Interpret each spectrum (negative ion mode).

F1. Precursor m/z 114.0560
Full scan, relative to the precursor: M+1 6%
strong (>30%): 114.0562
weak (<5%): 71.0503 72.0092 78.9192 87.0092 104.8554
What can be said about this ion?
Best ion formula, uncertain: C5H8NO2-. This scan alone may not settle the call. It comes off at 364 s. Collision energy 40.

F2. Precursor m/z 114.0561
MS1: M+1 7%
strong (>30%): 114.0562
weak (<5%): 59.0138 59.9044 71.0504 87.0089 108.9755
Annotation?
Best ion formula, uncertain: C5H8NO2-. This scan alone may not settle the call. It comes off at 387 s. Collision energy 40.

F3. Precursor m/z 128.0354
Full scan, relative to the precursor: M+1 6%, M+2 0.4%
strong (>30%): 88.0407
medium (5-30%): 58.0297 [C2H4NO- (C3H2O2 lost)] 74.0249 [C2H4NO2- (C3H2O lost)] 86.0616 87.0455
weak (<5%): 69.0347 112.0403 114.9431
What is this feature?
Best ion formula, uncertain: C5H6NO3-. Estimated probability 0.51. It comes off at 419 s. Collision energy 40.

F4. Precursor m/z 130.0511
strong (>30%): 58.0297 [C2H4NO- (C3H4O2 lost)] 88.0407 [C3H6NO2- (C2H2O lost)]
medium (5-30%): 53.9891 86.0415 130.0509 [C5H8NO3- precursor]
Best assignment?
The ion is C5H8NO3-. This scan alone may not settle the call. Estimated probability 0.98. The spectrum may be mixed. It comes off at 442 s. Collision energy 40.

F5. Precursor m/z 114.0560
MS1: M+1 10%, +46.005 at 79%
strong (>30%): 114.0562 [C5H8NO2- precursor]
weak (<5%): 66.0350 [C4H4N- (CH4O2 lost)] 70.0299 [C3H4NO- (C2H4O lost)]
Which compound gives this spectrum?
C5H8NO2-; most likely C5H9NO2 as [M-H]-. No structure assigned. Estimated probability 0.87. It comes off at 444 s. Collision energy 40.

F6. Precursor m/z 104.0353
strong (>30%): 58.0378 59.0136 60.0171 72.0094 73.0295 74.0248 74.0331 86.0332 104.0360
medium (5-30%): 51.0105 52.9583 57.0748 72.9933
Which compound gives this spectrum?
Losses from the precursor: CH2O to 74.0248, CH4O to 72.0094, CH3NO to 59.0136. Fragments with one fitting formula: 74.0248 C2H4NO2-, 73.0295 C3H5O2-, 72.9933 C2HO3-, 72.0094 C2H2NO2-, 59.0136 C2H3O2-. The spectrum may be mixed. It comes off at 452 s. Collision energy 40.

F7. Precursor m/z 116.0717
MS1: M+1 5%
strong (>30%): 116.0718 [C5H10NO2- precursor]
weak (<5%): 74.0249 [C2H4NO2- (C3H6 lost)] 80.1093 83.9826
Best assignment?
Best ion formula, uncertain: C5H10NO2-. Estimated probability 0.81. It comes off at 461 s. Collision energy 40.

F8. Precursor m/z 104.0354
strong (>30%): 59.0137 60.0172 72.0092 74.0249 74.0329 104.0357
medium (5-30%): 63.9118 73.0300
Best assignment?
Losses from the precursor: CH2O to 74.0249, CH4O to 72.0092, CH3NO to 59.0137. Fragments with one fitting formula: 74.0249 C2H4NO2-, 72.0092 C2H2NO2-, 59.0137 C2H3O2-. The spectrum may be mixed. It comes off at 464 s. Collision energy 40.

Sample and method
Species: Mus musculus
Instrument: Thermo Q Exactive Orbitrap
Treatment: vehicle (saline, oral gavage)
Material: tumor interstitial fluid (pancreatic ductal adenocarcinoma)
Time: 2 hours after treatment
Run details: chromatography: HILIC; XBridge Amide (100 x 4.6mm,3.5um)
Dataset: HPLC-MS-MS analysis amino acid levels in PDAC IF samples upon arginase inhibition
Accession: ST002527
